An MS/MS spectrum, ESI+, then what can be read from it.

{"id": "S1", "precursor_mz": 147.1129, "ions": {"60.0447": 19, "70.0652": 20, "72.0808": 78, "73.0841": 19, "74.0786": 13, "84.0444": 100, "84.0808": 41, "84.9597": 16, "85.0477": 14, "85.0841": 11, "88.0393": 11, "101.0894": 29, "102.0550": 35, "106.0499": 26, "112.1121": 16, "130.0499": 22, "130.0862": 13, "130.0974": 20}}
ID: Mass differences fit C2H7N to 102.0550, C2H5NO2 to 72.0808. Small ions: 130.0862 C6H12NO2+, 102.0550 C4H8NO2+, 88.0393 C3H6NO2+, 84.0808 C5H10N+, 72.0808 C4H10N+, 70.0652 C4H8N+, 60.0447 C2H6NO+. The spectrum may be mixed. RT = 1.3 min Collision energy 40.

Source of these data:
Species: Caenorhabditis elegans
Sample: method: positive mode; treatment: heat shock; extract: Unfractionated
Title: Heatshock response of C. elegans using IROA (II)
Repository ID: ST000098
